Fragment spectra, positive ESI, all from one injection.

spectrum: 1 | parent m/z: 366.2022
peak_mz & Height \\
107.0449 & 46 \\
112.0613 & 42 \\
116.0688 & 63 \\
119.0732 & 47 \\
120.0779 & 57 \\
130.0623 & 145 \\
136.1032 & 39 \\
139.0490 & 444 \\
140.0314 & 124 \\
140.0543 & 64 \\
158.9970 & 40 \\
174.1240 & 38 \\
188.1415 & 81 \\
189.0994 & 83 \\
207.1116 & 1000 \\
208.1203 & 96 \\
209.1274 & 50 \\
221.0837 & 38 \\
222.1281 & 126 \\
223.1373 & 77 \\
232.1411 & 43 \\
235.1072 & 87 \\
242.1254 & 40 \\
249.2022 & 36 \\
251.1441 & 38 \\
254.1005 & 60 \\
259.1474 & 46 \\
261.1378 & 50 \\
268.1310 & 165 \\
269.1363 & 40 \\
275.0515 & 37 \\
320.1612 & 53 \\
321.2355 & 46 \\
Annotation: Likely formula C18H27N3O5 ([M+H]+, ion C18H28N3O5+). Likely class: Carboxylic acids and derivatives. Retention time: 7.7 min.
Peaks:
- 107.0449: C2H7N2O3+
- 116.0688: C5H10NO2+
- 139.0490: C6H7N2O2+
- 188.1415: C13H18N+
- 189.0994: C11H13N2O+
- 207.1116: C11H15N2O2+
- 209.1274: C11H17N2O2+
- 232.1411: C13H18N3O+
- 254.1005: C12H16NO5+
- 268.1310: C17H18NO2+ loss of CH10N2O3

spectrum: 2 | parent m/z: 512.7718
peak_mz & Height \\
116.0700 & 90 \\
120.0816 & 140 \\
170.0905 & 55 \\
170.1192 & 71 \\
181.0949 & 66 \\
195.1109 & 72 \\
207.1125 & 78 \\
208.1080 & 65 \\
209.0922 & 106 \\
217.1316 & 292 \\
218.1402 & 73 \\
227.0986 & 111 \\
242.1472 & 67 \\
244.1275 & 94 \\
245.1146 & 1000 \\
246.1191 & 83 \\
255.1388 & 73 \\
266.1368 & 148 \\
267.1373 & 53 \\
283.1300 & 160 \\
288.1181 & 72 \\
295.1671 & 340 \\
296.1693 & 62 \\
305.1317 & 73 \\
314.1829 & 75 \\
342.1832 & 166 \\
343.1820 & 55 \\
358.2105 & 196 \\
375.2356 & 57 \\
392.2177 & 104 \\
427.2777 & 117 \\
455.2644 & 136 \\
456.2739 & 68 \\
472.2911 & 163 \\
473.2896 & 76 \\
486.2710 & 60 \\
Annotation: Low-mass fragments fit 170.0905 C7H12N3O2+, 116.0700 C5H10NO2+. No confident formula. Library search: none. Retention time: 7.9 min.

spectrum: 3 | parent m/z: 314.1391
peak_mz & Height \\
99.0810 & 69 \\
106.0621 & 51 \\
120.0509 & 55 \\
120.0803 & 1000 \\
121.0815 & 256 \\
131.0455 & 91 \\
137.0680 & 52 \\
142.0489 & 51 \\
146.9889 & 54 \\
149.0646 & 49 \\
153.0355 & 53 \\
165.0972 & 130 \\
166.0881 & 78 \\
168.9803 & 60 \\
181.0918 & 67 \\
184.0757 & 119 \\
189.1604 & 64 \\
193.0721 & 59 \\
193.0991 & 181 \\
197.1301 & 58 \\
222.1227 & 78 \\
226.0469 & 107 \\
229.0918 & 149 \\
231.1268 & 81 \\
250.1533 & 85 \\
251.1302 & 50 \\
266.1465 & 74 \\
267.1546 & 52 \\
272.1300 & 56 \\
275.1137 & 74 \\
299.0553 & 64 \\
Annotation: Likely formula C18H19NO4 ([M+H]+, ion C18H20NO4+). This scan alone may not settle the call. Retention time: 7.9 min.
Peaks:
- 120.0803: C8H10N+
- 142.0489: C6H8NO3+
- 193.0991: C15H13+
- 197.1301: C15H17+
- 226.0469: C13H8NO3+ loss of C5H12O

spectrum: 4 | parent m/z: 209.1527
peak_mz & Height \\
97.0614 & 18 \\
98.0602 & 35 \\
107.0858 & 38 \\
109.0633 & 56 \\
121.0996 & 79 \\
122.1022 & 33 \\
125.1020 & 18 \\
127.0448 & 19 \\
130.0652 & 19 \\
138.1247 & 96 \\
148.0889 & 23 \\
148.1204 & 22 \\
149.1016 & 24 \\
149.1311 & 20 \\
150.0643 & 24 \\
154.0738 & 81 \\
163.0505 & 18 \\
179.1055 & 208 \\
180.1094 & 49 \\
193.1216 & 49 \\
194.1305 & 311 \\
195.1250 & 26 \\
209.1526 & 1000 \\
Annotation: The ion is C13H21O2+. This scan alone may not settle the call. Retention time: 8.0 min.

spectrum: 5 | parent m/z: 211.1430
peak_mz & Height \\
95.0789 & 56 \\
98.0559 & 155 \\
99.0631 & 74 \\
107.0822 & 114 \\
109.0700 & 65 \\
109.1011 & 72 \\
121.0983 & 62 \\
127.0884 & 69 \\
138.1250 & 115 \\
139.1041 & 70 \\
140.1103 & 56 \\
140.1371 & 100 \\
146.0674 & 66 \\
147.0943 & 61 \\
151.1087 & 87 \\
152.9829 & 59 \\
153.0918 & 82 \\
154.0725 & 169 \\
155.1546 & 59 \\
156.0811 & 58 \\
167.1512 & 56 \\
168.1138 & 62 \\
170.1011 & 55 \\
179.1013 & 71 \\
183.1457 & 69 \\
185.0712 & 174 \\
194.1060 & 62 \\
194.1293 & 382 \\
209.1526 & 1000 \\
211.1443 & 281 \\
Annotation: Ion formula probably C11H19N2O2+. The call may need more than this one scan. Some main peaks are unassigned, so the spectrum may be mixed. Retention time: 8.0 min.

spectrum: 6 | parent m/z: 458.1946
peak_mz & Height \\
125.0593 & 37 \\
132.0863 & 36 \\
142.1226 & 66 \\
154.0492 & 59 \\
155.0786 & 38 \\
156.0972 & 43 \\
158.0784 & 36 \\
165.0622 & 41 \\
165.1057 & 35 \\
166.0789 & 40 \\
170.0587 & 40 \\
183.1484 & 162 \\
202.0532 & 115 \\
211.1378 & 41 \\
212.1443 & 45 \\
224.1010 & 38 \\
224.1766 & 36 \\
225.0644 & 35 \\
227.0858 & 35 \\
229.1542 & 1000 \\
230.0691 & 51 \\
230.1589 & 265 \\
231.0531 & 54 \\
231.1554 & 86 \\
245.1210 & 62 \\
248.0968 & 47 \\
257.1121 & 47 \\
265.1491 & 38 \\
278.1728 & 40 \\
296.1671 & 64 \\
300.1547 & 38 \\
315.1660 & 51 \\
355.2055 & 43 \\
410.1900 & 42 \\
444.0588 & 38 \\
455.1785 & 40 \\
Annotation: Ion formula probably C20H32N3O7S+. Retention time: 8.0 min.
Peaks:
- 154.0492: C7H8NO3+
- 183.1484: C10H19N2O+
- 202.0532: C11H10N2S+•
- 212.1443: C12H22NS+
- 229.1542: C14H19N3+•
- 230.0691: C15H8N3+
- 257.1121: C11H17N2O5+
- 278.1728: C16H24NO3+
- 296.1671: C12H26NO7+
- 315.1660: C18H23N2O3+
- 410.1900: C19H28N3O7+ loss of CH4S

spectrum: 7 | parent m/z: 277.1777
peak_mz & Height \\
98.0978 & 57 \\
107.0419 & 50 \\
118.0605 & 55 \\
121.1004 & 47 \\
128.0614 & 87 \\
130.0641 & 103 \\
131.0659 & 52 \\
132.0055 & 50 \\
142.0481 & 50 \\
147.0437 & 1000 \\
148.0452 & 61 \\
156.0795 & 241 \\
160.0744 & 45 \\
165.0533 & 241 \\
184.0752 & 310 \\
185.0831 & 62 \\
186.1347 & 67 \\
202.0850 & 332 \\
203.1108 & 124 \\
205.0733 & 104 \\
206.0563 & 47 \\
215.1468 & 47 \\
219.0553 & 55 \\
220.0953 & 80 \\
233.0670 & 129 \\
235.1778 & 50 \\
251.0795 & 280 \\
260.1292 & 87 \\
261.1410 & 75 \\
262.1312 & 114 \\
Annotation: No confident formula. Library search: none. Retention time: 8.1 min.

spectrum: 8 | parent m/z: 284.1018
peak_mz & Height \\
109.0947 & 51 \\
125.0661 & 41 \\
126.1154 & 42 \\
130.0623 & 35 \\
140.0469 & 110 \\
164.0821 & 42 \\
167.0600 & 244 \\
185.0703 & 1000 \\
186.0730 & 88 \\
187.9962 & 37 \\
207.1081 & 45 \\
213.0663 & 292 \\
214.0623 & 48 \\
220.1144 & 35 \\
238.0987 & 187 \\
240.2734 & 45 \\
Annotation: Likely formula C15H13N3O3 ([M+H]+, ion C15H14N3O3+). This scan alone may not settle the call. Retention time: 8.2 min.
Peaks:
- 185.0703: C11H9N2O+ loss of C4H5NO2

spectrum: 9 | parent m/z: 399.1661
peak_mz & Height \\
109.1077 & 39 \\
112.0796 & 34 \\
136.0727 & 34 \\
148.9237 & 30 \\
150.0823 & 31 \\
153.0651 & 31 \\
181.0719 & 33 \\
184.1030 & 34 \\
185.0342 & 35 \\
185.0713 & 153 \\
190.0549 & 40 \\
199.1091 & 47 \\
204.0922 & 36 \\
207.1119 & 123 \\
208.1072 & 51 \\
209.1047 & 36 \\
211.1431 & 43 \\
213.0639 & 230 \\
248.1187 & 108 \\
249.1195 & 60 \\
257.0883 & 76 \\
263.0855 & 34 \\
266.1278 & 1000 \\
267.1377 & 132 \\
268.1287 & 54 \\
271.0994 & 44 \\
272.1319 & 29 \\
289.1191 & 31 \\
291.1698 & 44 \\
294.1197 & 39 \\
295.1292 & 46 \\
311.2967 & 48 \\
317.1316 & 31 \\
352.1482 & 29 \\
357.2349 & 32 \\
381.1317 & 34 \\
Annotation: Likely formula C20H22N4O5 ([M+H]+, ion C20H23N4O5+). This scan alone may not settle the call. Retention time: 8.2 min.
Peaks:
- 199.1091: C14H15O+
- 207.1119: C11H15N2O2+
- 213.0639: C12H9N2O2+
- 248.1187: C18H16O+•
- 249.1195: C13H17N2O3+
- 257.0883: C14H13N2O3+
Ranked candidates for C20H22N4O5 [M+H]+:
- CC(C)C(NC(=O)c1cc2c(cn1)[nH]c1ccccc12)C(=O)NC(CO)C(=O)O (in silico), p=0.17
- not listed, p=0.83

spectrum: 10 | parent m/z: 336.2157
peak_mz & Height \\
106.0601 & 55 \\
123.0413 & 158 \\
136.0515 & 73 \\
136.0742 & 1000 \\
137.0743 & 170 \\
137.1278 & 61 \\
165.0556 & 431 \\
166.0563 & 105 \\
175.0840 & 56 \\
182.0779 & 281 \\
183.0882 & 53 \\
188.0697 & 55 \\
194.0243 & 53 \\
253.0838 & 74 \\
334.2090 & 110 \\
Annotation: [M+H]+ of C19H29NO4; a weak lead is C10:0 N-Acyl Tyrosine, CCCCCCCCCC(=O)NC(Cc1ccc(O)cc1)C(=O)O or something close to it. This scan alone may not settle the call. Retention time: 8.2 min.
Peaks:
- 136.0742: C8H10NO+
- 165.0556: C12H7N+•
Ranked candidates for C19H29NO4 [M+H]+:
- C10:0 N-Acyl Tyrosine, CCCCCCCCCC(=O)NC(Cc1ccc(O)cc1)C(=O)O, p=0.39
- not listed, p=0.61

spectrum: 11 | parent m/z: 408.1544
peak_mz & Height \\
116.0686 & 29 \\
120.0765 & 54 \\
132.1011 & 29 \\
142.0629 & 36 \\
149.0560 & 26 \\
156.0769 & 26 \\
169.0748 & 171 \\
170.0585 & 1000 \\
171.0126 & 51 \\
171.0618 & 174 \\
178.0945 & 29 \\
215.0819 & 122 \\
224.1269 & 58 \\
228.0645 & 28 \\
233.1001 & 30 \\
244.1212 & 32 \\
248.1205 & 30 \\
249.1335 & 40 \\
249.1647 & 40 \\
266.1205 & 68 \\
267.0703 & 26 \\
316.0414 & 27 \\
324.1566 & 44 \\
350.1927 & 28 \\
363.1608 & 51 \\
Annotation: Likely formula C22H21N3O5 ([M+H]+, ion C22H22N3O5+). Retention time: 8.2 min.
Peaks:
- 120.0765: C3H10N3O2+
- 169.0748: C11H9N2+
- 170.0585: C11H8NO+
- 324.1566: C20H22NO3+ loss of C2N2O2

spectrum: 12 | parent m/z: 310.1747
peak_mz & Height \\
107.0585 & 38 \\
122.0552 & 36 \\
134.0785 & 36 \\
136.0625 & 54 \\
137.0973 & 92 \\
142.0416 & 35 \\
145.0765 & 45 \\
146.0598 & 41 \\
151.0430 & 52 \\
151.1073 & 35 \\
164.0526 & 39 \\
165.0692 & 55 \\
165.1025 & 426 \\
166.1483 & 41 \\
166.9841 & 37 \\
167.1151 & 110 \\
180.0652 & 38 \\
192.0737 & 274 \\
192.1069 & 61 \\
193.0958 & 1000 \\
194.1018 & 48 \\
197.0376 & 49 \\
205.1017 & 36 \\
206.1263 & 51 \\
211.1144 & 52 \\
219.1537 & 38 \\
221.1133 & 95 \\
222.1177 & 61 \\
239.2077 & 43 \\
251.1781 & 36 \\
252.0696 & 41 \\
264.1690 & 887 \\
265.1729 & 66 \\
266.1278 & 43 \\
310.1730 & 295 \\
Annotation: Likely formula C15H23N3O4 ([M+H]+, ion C15H24N3O4+). Likely class: Carboxylic acids and derivatives. This scan alone may not settle the call. Retention time: 8.4 min.
Peaks:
- 165.0692: C13H9+
- 193.0958: C10H13N2O2+
- 206.1263: C11H16N3O+
- 264.1690: C14H22N3O2+ loss of CH2O2
- 310.1730: C15H24N3O4+ precursor

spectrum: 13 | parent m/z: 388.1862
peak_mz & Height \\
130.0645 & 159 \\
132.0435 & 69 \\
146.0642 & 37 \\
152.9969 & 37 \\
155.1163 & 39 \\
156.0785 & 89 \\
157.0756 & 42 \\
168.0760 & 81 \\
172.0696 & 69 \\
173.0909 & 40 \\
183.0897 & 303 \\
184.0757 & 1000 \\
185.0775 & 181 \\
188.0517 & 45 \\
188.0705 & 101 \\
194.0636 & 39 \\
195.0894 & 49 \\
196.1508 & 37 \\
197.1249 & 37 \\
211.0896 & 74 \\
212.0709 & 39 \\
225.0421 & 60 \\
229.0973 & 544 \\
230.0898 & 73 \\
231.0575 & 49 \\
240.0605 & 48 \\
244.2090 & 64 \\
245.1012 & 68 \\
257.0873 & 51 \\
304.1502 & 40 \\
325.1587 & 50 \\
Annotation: Low-mass fragments fit 172.0696 C6H10N3O3+, 130.0645 C9H8N+. Possible markers: 130.0645 (indole methylene). No confident formula. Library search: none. Retention time: 8.4 min.

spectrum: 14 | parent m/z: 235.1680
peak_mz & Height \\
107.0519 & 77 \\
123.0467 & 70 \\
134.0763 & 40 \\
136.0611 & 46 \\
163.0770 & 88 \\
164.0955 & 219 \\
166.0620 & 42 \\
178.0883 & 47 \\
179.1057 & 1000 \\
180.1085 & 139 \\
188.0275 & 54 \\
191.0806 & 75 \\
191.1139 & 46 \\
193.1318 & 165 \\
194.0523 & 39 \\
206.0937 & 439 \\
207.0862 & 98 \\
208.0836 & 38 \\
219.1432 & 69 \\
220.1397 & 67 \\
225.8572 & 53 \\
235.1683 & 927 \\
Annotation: Likely 3,5-Ditert-butyl-4-hydroxybenzaldehyde, CC(C)(C)c1cc(C=O)cc(C(C)(C)C)c1O (C15H22O2, [M+H]+). Retention time: 8.4 min.
Peaks:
- 179.1057: C11H15O2+ loss of C4H8
- 235.1683: C15H23O2+ precursor
Ranked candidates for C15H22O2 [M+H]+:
- 3,5-Ditert-butyl-4-hydroxybenzaldehyde, CC(C)(C)c1cc(C=O)cc(C(C)(C)C)c1O, p=0.85
- not listed, p=0.15

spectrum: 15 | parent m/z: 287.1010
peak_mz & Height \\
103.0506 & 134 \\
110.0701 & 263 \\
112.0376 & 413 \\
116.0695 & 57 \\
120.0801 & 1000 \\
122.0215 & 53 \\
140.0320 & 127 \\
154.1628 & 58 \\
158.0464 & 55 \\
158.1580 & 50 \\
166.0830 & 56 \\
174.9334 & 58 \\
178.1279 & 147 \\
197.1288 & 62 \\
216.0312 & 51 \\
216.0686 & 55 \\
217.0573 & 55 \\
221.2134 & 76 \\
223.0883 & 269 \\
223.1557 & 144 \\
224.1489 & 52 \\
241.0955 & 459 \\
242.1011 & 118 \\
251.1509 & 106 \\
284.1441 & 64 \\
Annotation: Low-mass fragments fit 120.0801 C8H10N+, 116.0695 C5H10NO2+, 112.0376 C5H6NO2+. Possible markers: 120.0801 (phenylalanine immonium). No confident formula. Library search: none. Retention time: 8.5 min.

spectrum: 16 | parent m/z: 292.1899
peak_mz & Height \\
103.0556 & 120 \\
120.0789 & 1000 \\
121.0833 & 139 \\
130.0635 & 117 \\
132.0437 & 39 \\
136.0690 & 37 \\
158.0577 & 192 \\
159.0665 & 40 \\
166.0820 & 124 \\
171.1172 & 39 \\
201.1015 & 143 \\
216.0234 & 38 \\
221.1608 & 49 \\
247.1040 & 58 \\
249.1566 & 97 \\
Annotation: Likely formula C17H25NO3 ([M+H]+, ion C17H26NO3+). Likely class: Carboxylic acids and derivatives. This scan alone may not settle the call. Retention time: 8.5 min.
Peaks:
- 120.0789: C8H10N+
- 130.0635: C9H8N+
- 158.0577: C10H8NO+

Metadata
Species: Staphylococcus aureus
MS platform: maXis
Method: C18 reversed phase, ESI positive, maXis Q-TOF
Medium: BHI liquid medium
Material: culture supernatant XAD16 extract
Setting: anaerobic culture
Treatment: monoculture
Strain: JE2
Title: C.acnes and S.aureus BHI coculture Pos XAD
